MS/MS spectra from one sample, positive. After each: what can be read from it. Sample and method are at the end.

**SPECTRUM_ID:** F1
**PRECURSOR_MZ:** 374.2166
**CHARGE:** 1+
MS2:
(58.0659,370), (86.0970,999), (97.0654,264) "C6H9O+", (98.9845,411), (140.1441,506), (155.0712,470) "C8H11O3+", (168.9953,592), (176.1537,236), (237.7454,229)
Assignment: Ion formula probably C18H32NO7+. This scan alone may not settle the call. It comes off at 516 s. CE 30.

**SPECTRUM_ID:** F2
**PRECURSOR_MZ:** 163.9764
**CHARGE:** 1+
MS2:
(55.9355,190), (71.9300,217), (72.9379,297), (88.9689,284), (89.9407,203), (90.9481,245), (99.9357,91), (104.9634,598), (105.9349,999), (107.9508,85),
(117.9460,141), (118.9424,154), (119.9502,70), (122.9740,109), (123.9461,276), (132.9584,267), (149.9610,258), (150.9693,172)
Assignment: Likely inorganic or metal-containing ion. It comes off at 515 s. CE 30.

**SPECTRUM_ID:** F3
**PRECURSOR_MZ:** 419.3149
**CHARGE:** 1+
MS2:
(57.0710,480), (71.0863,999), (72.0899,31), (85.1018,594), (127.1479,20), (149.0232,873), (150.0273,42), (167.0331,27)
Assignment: Low-mass fragments fit 85.1018 C6H13+, 71.0863 C5H11+. It comes off at 519 s. CE 30.

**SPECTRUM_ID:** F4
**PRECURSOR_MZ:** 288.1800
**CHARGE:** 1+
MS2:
(95.0494,101) "C6H7O+", (97.0645,55) "C6H9O+", (107.0500,227) "C7H7O+", (113.0603,50) "C6H9O2+", (115.0753,51) "C6H11O2+", (119.0865,999) "C9H11+", (120.0900,52), (135.0803,405) "C9H11O+", (165.0908,57), (189.1269,51),
(195.1015,74) "C11H15O3+ loss of C3H11NO2", (217.1214,73), (225.1125,60) "C12H17O4+ loss of C2H9NO", (235.1318,91), (253.1449,72) "C14H21O4+ loss of H2O + NH3", (271.1122,44)
Assignment: Likely formula C14H22O5 ([M+NH4]+, ion C14H26NO5+). It comes off at 521 s. CE 30.

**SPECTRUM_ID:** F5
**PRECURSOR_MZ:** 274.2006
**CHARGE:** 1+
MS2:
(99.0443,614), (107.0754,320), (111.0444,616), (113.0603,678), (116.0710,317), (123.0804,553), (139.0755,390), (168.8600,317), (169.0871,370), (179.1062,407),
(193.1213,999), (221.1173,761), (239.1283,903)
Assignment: Ion formula probably C14H28NO4+. It comes off at 520 s. CE 30.

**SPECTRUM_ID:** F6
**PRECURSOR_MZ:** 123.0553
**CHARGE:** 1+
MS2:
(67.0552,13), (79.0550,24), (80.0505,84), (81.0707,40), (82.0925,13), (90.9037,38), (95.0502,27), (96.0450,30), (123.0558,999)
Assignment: [M+H]+ of C6H6N2O; probably Nicotinamide, NC(=O)c1cccnc1 or a near isomer. It comes off at 519 s. CE 30.

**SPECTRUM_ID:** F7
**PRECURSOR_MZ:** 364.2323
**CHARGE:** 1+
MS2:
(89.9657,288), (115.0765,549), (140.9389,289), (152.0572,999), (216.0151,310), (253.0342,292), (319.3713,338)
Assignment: Ion formula probably C17H34NO7+. Another ion of the same compound would help confirm this. Some main peaks are unassigned, so the spectrum may be mixed. It comes off at 515 s. CE 30.

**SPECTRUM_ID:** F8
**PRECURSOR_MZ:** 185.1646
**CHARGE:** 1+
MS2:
(61.0406,73), (69.0707,74) "C5H9+", (73.0402,919) "C2H5N2O+", (83.0862,37) "C6H11+", (89.9405,40), (90.9481,22), (102.9479,21), (114.9570,73), (115.9645,45), (116.9729,25),
(117.9799,64), (119.9503,40), (121.1011,20), (125.1324,29), (142.1595,50) "C9H20N+ loss of HNCO", (143.9590,26), (161.9690,25), (185.1644,999) "C10H21N2O+ (precursor)"
Assignment: Ion formula probably C10H21N2O+. It comes off at 516 s. CE 30.

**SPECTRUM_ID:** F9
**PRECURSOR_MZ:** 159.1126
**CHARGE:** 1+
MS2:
(70.0296,37), (72.0452,999) "C3H6NO+ loss of C4H9NO", (72.9379,33), (84.9605,34), (86.0971,21), (114.0554,470) "C5H8NO2+ loss of C2H7N", (127.9801,22), (159.1138,270) "C7H15N2O2+ (precursor)"
Assignment: Tentatively N,N-dimethylmorpholine-4-carboxamide, CN(C)C(=O)N1CCOCC1 (C7H14N2O2, [M+H]+). It comes off at 512 s. CE 30.
Chance of each structure for C7H14N2O2 [M+H]+: 55% N,N-dimethylmorpholine-4-carboxamide, CN(C)C(=O)N1CCOCC1 | 45% not listed

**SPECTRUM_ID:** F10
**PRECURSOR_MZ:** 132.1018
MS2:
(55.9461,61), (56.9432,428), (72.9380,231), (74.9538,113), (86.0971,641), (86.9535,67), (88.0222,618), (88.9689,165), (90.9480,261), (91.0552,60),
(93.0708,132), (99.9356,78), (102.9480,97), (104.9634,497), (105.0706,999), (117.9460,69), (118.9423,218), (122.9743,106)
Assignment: Likely formula C6H13NO2 ([M+H]+, ion C6H14NO2+). Some main peaks are unassigned, so the spectrum may be mixed. It comes off at 517 s. CE 30.

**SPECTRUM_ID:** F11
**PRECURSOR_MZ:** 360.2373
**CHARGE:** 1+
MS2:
(59.9420,92), (61.9933,82), (86.0970,999) "C5H12N+", (88.0763,135) "C4H10NO+", (109.0647,139) "C7H9O+", (113.0614,96), (169.0871,398) "C9H13O3+", (199.0956,130), (201.1226,242)
Assignment: Ion formula probably C18H34NO6+. It comes off at 514 s. CE 30.
Chance of each structure for C18H33NO6 [M+H]+: 28% CCC(C)C(C(=O)O)N(C(=O)CCCCCO)C(=O)CCCCCO | 3% CC(C)CC(C(=O)O)N(C(=O)CCCCCO)C(=O)CCCCCO (in silico) | 69% not listed

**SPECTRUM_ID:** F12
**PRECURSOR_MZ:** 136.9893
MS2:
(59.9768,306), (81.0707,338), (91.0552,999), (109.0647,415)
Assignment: Probably not a sample metabolite as such: iron adduct ion, FeC2H9O3+. This scan alone may not settle the call. It comes off at 518 s. CE 30.

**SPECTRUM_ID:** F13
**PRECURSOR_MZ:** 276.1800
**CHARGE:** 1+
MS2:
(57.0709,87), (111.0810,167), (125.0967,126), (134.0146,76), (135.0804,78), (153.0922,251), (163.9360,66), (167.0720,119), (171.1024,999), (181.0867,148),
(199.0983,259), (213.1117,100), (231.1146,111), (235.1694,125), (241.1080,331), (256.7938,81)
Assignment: Low-mass fragments fit 171.1024 C9H15O3+, 125.0967 C8H13O+, 111.0810 C7H11O+. It comes off at 513 s. CE 30.

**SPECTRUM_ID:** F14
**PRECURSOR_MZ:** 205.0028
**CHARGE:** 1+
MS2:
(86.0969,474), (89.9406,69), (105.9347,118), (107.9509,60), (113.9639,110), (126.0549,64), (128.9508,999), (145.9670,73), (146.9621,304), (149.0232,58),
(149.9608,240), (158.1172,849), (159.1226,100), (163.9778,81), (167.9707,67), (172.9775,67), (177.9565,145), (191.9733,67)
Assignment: Probably not a sample metabolite as such: iron adduct ion, FeC5H11NO4+. It comes off at 512 s. CE 30.

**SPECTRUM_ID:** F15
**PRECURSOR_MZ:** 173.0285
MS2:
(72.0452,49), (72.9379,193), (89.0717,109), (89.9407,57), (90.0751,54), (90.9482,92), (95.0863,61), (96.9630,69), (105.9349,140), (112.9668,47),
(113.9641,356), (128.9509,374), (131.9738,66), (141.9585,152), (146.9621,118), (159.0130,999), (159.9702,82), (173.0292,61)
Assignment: Likely inorganic or metal-containing ion. It comes off at 515 s. CE 30.

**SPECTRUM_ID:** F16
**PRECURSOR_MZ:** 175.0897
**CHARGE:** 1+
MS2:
(72.9378,20), (84.9604,21), (88.0222,999) "C3H6NS+ loss of C4H9NO", (98.9601,33), (113.9641,39), (114.9571,119), (115.9643,61), (116.9731,56), (117.9800,112), (130.0326,922) "C5H8NOS+ loss of C2H7N",
(131.0358,21), (132.9671,50), (143.9592,21), (160.0139,22), (161.0091,42), (161.9704,29), (175.0897,130) "C7H15N2OS+ (precursor)"
Assignment: Likely formula C7H14N2OS ([M+H]+, ion C7H15N2OS+). It comes off at 517 s. CE 30.
Chance of each structure for C7H14N2OS [M+H]+: 37% N,N-dimethylmorpholine-4-carbothioamide, CN(C)C(=S)N1CCOCC1 | 63% not listed

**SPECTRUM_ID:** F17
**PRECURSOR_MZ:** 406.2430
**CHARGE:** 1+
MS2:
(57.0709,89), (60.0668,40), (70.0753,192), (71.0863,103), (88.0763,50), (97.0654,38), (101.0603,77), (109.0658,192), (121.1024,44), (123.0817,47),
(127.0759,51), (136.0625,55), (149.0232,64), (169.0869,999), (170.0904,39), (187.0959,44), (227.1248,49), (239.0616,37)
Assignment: Candidate ion formulas, none certain: C19H36NO8+ (53% of fragment height). Under C19H36NO8+: fragments: 169.0869 C9H13O3+, 149.0232 C8H5O3+, 127.0759 C7H11O2+, 123.0817 C8H11O+, 121.1024 C9H13+, 109.0658 C7H9O+, 101.0603 C5H9O2+, 71.0863 C5H11+, 57.0709 C4H9+. It comes off at 516 s. CE 30.

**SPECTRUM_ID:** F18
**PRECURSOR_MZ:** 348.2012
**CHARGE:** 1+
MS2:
(97.0654,250) "C6H9O+", (101.0603,205) "C5H9O2+", (109.0658,173) "C7H9O+", (111.0444,131) "C6H7O2+", (123.0817,114) "C8H11O+", (136.0624,999), (141.8816,112), (153.0922,138) "C9H13O2+", (165.0908,107) "C10H13O2+", (169.0871,415) "C9H13O3+",
(185.0807,144) "C9H13O4+", (229.1441,739) "C12H21O4+", (246.9282,97), (321.0069,109)
Assignment: Ion formula probably C16H30NO7+. This spectrum alone may not be enough to confirm it. It comes off at 521 s. CE 30.

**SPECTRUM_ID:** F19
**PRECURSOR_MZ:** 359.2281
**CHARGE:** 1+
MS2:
(86.0970,999) "C5H12N+", (87.1005,31), (132.1017,31), (141.1021,27), (183.1141,173) "C9H15N2O2+", (187.1073,41), (200.1386,123), (211.1072,158), (212.0912,80), (228.1342,207) "C10H18N3O3+",
(229.1177,173), (246.1456,164) "C10H20N3O4+", (296.1964,102)
Assignment: [M+H]+ of C16H30N4O5; a weak lead is Leu-Asn-Ile, CCC(C)C(NC(=O)C(CC(N)=O)NC(=O)C(N)CC(C)C)C(=O)O or something close to it. It comes off at 518 s. CE 30.
Chance of each structure for C16H30N4O5 [M+H]+: 17% Leu-Asn-Ile, CCC(C)C(NC(=O)C(CC(N)=O)NC(=O)C(N)CC(C)C)C(=O)O | 12% Ile-Asn-Ile, CCC(C)C(N)C(=O)NC(CC(N)=O)C(=O)NC(C(=O)O)C(C)CC | 7% Ile-Asn-Leu, CCC(C)C(N)C(=O)NC(CC(N)=O)C(=O)NC(CC(C)C)C(=O)O | 6% Leu-Asn-Leu, CC(C)CC(N)C(=O)NC(CC(N)=O)C(=O)NC(CC(C)C)C(=O)O | 58% not listed

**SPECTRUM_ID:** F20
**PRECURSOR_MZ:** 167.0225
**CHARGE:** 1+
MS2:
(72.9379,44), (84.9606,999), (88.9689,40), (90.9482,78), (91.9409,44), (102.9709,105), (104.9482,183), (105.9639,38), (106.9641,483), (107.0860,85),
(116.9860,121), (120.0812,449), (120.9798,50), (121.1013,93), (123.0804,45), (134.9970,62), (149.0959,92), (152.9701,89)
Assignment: Likely inorganic or metal-containing ion. It comes off at 515 s. CE 30.

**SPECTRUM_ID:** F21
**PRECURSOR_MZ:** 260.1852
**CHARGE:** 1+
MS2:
(58.0664,463), (69.0707,523) "C5H9+", (97.0654,608) "C6H9O+", (111.0444,402) "C6H7O2+", (113.0603,492) "C6H9O2+", (115.0765,999) "C6H11O2+", (119.0853,397) "C9H11+", (123.0804,876) "C8H11O+", (169.0871,631), (185.0807,488),
(197.1175,860) "C11H17O3+ loss of C2H9NO", (207.1015,454), (225.1125,896), (243.1233,556)
Assignment: Likely formula C13H22O4 ([M+NH4]+, ion C13H26NO4+). It comes off at 520 s. CE 30.

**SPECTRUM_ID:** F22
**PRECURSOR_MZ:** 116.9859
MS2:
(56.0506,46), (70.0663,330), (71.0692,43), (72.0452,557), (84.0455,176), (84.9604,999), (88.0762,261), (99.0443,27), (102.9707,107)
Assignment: Losses from the precursor: CH4O to 84.9604. It comes off at 516 s. CE 30.

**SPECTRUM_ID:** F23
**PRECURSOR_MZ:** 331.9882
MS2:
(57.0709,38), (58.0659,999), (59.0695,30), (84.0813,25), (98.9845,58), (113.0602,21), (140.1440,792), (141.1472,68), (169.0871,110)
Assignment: Not annotated. The spectrum may be mixed. It comes off at 517 s. CE 30.

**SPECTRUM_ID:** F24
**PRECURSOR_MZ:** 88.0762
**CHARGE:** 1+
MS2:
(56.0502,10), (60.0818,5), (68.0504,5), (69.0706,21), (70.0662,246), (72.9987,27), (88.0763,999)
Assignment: Losses from the precursor: H2O to 70.0662. It comes off at 514 s. CE 30.

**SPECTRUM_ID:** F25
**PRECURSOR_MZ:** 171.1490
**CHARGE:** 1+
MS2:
(55.0552,8), (72.0452,167) "C3H6NO+ loss of C6H13N", (83.0862,52) "C6H11+ loss of C3H8N2O", (89.0716,413) "C3H9N2O+ loss of C6H10", (92.0505,12), (93.0579,15), (111.0810,16), (125.0966,11), (157.0178,24), (158.0173,16),
(171.1494,999) "C9H19N2O+ (precursor)"
Assignment: Tentatively 3-Cyclohexyl-1,1-dimethylurea, CN(C)C(=O)NC1CCCCC1 (C9H18N2O, [M+H]+). It comes off at 514 s. CE 30.
Chance of each structure for C9H18N2O [M+H]+: 65% 3-Cyclohexyl-1,1-dimethylurea, CN(C)C(=O)NC1CCCCC1 | 35% not listed

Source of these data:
Organism: Homo sapiens
Acquired on: Agilent 6545 QTOF
Sample: extract: 80% methanol; material: breast cancer cells; genotype: control (empty vector); strain: MDA-MB-231; chromatography: Reversed phase; Agilent InfityLab Poroshell 120 SB-C18 (100 x 2.1mm, 2.7um)
Study: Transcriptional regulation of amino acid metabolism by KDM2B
